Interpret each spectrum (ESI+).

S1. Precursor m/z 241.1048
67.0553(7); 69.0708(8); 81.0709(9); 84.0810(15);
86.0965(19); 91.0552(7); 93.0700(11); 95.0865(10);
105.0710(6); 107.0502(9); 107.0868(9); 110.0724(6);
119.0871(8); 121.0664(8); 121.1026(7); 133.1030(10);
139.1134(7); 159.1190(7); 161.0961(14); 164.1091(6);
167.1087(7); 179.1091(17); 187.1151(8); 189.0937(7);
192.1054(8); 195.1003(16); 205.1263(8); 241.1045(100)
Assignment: Mass differences fit CH2O2 to 195.1003. Fragments with one fitting formula: 105.0710 C8H9+, 95.0865 C7H11+, 91.0552 C7H7+, 86.0965 C5H12N+, 84.0810 C5H10N+, 81.0709 C6H9+, 69.0708 C5H9+, 67.0553 C5H7+. Often a marker: 91.0552 (benzyl or tropylium), 86.0965 (leucine or isoleucine immonium), 84.0810 (lysine or pipecolate immonium); isomers are possible. Formula: undetermined. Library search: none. Retention time: 2.5 min.

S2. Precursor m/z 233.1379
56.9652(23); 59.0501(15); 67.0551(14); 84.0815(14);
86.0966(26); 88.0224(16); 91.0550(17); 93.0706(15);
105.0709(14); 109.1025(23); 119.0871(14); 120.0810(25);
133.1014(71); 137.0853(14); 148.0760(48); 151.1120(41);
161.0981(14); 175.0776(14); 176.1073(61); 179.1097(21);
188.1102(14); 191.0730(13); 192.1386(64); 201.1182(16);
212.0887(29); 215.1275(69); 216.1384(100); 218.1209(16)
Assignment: Mass differences fit H2O to 215.1275. Fragments with one fitting formula: 133.1014 C10H13+, 120.0810 C8H10N+, 105.0709 C8H9+, 93.0706 C7H9+, 91.0550 C7H7+, 86.0966 C5H12N+, 84.0815 C5H10N+, 59.0501 C3H7O+. Often a marker: 120.0810 (phenylalanine immonium), 91.0550 (benzyl or tropylium), 86.0966 (leucine or isoleucine immonium); isomers are possible. Formula: undetermined. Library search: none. Retention time: 2.6 min.

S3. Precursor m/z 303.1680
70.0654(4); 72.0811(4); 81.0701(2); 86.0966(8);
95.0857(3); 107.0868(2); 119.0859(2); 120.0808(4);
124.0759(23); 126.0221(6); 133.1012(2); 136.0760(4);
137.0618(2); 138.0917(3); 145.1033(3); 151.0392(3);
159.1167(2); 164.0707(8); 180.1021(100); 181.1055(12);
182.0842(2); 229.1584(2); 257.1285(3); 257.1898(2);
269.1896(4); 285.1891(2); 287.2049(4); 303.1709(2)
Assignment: Peaks explained: 180.1021 C10H14NO2+, 124.0759 C7H10NO+. Ion formula probably C17H23N2O3+. Retention time: 2.6 min.

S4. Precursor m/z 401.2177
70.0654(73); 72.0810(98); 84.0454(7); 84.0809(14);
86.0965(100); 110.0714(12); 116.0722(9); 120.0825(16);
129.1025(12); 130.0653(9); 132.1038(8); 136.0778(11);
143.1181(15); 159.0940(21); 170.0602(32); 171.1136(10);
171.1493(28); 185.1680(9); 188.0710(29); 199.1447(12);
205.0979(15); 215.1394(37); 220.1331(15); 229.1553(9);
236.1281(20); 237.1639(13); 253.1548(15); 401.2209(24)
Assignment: Tentatively CC(C)C(NC(=O)C1CCCN1C(=O)C(N)Cc1c[nH]c2ccccc12)C(=O)O or a related isomer (C21H28N4O4, [M+H]+). This scan alone may not settle the call. Retention time: 2.6 min.
Candidates for C21H28N4O4 [M+H]+, with the chance of each: CC(C)C(NC(=O)C1CCCN1C(=O)C(N)Cc1c[nH]c2ccccc12)C(=O)O 0.39; CC(C)C(NC(=O)C(N)Cc1c[nH]c2ccccc12)C(=O)N1CCCC1C(=O)O 0.03; not listed 0.58

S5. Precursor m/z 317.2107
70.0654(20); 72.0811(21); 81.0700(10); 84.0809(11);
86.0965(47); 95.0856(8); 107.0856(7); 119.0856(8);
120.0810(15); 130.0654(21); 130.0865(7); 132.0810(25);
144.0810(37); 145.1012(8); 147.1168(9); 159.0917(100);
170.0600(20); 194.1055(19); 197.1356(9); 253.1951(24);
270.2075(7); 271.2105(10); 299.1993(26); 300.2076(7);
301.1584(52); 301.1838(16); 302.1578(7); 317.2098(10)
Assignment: Mass differences fit H2O to 299.1993, CH2O2 + H2O to 253.1951. Fragments with one fitting formula: 147.1168 C11H15+, 119.0856 C9H11+, 95.0856 C7H11+, 86.0965 C5H12N+, 84.0809 C5H10N+, 81.0700 C6H9+, 72.0811 C4H10N+, 70.0654 C4H8N+. Often a marker: 86.0965 (leucine or isoleucine immonium), 70.0654 (proline immonium); isomers are possible. Formula: undetermined. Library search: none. Retention time: 2.6 min.

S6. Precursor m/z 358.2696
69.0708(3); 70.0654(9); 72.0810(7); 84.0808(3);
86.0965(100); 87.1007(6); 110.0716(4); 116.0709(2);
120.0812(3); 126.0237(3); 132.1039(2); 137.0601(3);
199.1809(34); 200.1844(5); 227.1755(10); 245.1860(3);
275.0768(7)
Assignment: Main product ions: 227.1755 C12H23N2O2+, 199.1809 C11H23N2O+, 86.0965 C5H12N+. Ion C18H36N3O4+, likely [M+H]+ of C18H35N3O4; structure open. Retention time: 2.6 min.
Candidates for C18H35N3O4 [M+H]+, with the chance of each: Leu-leu-leu, CC(C)CC(N)C(=O)NC(CC(C)C)C(=O)NC(CC(C)C)C(=O)O 0.15; Ile-Ile-Ile, CCC(C)C(N)C(=O)NC(C(=O)NC(C(=O)O)C(C)CC)C(C)CC 0.04; not listed 0.81

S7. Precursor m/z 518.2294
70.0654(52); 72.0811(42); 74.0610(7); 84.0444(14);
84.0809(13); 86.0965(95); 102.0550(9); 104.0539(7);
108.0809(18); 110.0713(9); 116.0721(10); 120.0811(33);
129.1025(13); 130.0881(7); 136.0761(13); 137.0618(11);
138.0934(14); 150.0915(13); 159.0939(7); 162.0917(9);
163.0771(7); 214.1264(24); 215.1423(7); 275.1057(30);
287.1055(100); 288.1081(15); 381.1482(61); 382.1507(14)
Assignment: Fragments with one fitting formula: 120.0811 C8H10N+, 108.0809 C7H10N+, 102.0550 C4H8NO2+, 86.0965 C5H12N+, 84.0809 C5H10N+, 84.0444 C4H6NO+, 72.0811 C4H10N+, 70.0654 C4H8N+. Often a marker: 120.0811 (phenylalanine immonium), 86.0965 (leucine or isoleucine immonium), 70.0654 (proline immonium); isomers are possible. Formula: undetermined. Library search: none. Retention time: 2.6 min.

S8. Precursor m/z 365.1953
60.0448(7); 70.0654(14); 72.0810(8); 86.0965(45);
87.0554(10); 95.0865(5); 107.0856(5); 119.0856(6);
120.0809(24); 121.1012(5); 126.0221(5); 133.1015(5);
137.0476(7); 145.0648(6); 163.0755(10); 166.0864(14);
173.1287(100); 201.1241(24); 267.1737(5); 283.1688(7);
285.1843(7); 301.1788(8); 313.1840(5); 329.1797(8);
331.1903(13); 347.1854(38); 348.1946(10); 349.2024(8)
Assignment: Mass differences fit H2O to 347.1854. Fragments with one fitting formula: 120.0809 C8H10N+, 119.0856 C9H11+, 107.0856 C8H11+, 87.0554 C3H7N2O+, 86.0965 C5H12N+, 72.0810 C4H10N+, 70.0654 C4H8N+, 60.0448 C2H6NO+. Often a marker: 120.0809 (phenylalanine immonium), 86.0965 (leucine or isoleucine immonium); isomers are possible. Formula: undetermined. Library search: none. Retention time: 2.6 min.

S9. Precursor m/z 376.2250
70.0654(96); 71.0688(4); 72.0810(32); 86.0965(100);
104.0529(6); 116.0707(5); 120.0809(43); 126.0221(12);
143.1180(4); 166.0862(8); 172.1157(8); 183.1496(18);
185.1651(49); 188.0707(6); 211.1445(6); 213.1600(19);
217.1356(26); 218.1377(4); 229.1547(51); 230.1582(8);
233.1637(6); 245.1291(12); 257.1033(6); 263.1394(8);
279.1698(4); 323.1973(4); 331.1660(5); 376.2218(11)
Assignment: Fragments: 229.1547 C11H21N2O3+, 86.0965 C5H12N+, 70.0654 C4H8N+. Ion C20H30N3O4+, likely [M+H]+ of C20H29N3O4; structure open. Retention time: 2.6 min.

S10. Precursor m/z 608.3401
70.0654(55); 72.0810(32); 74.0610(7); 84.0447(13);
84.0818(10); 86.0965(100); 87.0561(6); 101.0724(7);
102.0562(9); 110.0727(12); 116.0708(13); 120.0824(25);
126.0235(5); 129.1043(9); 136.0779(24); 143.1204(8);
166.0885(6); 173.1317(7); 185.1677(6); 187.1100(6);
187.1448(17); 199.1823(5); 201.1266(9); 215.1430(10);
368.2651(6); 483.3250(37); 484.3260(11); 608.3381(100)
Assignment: Fragments with one fitting formula: 116.0708 C5H10NO2+, 87.0561 C3H7N2O+, 86.0965 C5H12N+, 84.0818 C5H10N+, 84.0447 C4H6NO+, 74.0610 C3H8NO+, 72.0810 C4H10N+, 70.0654 C4H8N+. Often a marker: 86.0965 (leucine or isoleucine immonium), 70.0654 (proline immonium); isomers are possible. Formula: undetermined. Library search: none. Retention time: 2.6 min.

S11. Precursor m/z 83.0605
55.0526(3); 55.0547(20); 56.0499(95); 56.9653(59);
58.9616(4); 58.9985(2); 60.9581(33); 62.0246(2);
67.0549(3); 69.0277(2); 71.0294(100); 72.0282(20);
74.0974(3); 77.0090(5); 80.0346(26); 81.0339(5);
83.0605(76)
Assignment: Mass differences fit HCN to 56.0499. The ion is C4H7N2+. This scan alone may not settle the call. Some main peaks are unassigned, so the spectrum may be mixed. Retention time: 2.6 min.

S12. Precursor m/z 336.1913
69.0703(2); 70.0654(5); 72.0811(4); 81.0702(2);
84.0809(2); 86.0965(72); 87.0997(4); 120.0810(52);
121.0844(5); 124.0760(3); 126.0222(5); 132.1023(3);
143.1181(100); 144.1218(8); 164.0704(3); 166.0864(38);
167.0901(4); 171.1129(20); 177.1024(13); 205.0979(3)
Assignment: Fragment formulas: 143.1181 C7H15N2O+, 120.0810 C8H10N+, 86.0965 C5H12N+. Tentatively Gly-Leu-Phe, CC(C)CC(NC(=O)CN)C(=O)NC(Cc1ccccc1)C(=O)O or a related isomer (C17H25N3O4, [M+H]+). Retention time: 2.6 min.
Candidates for C17H25N3O4 [M+H]+, with the chance of each: Gly-Leu-Phe, CC(C)CC(NC(=O)CN)C(=O)NC(Cc1ccccc1)C(=O)O 0.29; Gly-Phe-Leu, CC(C)CC(NC(=O)C(Cc1ccccc1)NC(=O)CN)C(=O)O 0.05; Gly-Phe-Ile, CCC(C)C(NC(=O)C(Cc1ccccc1)NC(=O)CN)C(=O)O 0.05; Gly-Ile-Phe, CCC(C)C(NC(=O)CN)C(=O)NC(Cc1ccccc1)C(=O)O 0.05; not listed 0.56

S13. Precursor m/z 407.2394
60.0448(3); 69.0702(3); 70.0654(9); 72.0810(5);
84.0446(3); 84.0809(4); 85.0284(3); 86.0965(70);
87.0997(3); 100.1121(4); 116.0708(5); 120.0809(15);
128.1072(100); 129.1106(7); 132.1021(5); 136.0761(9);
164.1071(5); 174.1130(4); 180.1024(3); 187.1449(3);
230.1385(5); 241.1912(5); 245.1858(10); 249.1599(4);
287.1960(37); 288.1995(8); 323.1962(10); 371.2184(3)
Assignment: Fragments with one fitting formula: 120.0809 C8H10N+, 86.0965 C5H12N+, 70.0654 C4H8N+. Often a marker: 120.0809 (phenylalanine immonium), 86.0965 (leucine or isoleucine immonium); isomers are possible. Formula candidates: C18H35N2O8+, score 0.20. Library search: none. Retention time: 2.6 min.

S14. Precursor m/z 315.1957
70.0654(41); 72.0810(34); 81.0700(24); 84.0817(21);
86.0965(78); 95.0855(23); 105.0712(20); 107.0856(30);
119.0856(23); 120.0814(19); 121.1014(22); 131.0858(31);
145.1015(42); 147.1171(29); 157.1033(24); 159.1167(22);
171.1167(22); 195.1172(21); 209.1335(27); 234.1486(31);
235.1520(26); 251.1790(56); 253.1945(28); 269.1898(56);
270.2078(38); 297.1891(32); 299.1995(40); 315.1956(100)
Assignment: Mass differences fit CH2O2 to 269.1898, CH2O2 + H2O to 251.1790. Fragments with one fitting formula: 147.1171 C11H15+, 145.1015 C11H13+, 131.0858 C10H11+, 107.0856 C8H11+, 86.0965 C5H12N+, 81.0700 C6H9+, 72.0810 C4H10N+, 70.0654 C4H8N+. Often a marker: 86.0965 (leucine or isoleucine immonium), 70.0654 (proline immonium); isomers are possible. Formula: undetermined. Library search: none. Retention time: 2.6 min.

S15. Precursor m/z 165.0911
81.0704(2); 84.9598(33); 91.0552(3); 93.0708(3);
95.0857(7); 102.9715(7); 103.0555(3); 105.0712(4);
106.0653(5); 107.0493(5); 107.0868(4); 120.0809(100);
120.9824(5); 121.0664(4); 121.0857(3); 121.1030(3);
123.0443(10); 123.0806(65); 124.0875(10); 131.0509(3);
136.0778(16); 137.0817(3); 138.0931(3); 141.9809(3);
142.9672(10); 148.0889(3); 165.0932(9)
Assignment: Mass differences fit C2H2O to 123.0806. Fragments with one fitting formula: 120.0809 C8H10N+, 106.0653 C7H8N+, 95.0857 C7H11+. Often a marker: 120.0809 (phenylalanine immonium); isomers are possible. Formula: undetermined. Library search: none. Retention time: 2.6 min.

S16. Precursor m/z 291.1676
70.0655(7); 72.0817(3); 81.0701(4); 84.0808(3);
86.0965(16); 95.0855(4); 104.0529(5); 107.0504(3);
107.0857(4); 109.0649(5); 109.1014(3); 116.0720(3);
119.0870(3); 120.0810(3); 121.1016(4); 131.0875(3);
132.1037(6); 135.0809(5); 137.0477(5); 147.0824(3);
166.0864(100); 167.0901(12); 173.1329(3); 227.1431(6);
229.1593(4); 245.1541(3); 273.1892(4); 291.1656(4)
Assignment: Fragments with one fitting formula: 86.0965 C5H12N+, 70.0655 C4H8N+. Often a marker: 86.0965 (leucine or isoleucine immonium); isomers are possible. Formula candidates: C11H23N4O5+, score 0.11. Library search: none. Retention time: 2.6 min.

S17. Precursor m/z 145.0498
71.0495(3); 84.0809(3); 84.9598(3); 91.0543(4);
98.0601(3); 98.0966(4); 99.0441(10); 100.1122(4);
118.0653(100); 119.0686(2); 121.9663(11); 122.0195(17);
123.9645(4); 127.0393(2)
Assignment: Mass differences fit CH2O2 to 99.0441. The ion is C6H9O4+. Some main peaks are unassigned, so the spectrum may be mixed. Retention time: 2.6 min.

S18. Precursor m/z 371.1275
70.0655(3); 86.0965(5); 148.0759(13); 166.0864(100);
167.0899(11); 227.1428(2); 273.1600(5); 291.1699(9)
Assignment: Formula candidates: C16H23N2O6S+, score 0.24. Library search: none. Retention time: 2.6 min.

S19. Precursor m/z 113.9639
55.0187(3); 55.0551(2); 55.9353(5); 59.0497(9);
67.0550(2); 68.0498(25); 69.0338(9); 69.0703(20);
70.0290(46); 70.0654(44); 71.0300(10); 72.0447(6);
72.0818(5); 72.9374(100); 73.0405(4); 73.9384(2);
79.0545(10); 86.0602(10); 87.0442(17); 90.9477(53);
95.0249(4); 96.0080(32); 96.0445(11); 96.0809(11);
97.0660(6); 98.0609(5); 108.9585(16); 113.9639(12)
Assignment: Likely iron adduct ion: FeC2H4NO+. Retention time: 2.6 min.

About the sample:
Organism: Mus musculus
Acquired on: Q-Exactive
Preparation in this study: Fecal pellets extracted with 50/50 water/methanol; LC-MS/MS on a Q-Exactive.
Material: feces
Medium: high-fat diet
Treatment: intermittent hypoxia (IHH)
Latitude and longitude as deposited: 32.84 N, 117.26 W
Time: collection 16
Extract: 50/50 water/methanol
Dose: 8 weeks
Setting: In chamber
Genotype: LDLR knockout
Cage: 1
Data set: Mouse Fecal Metabolites
MassIVE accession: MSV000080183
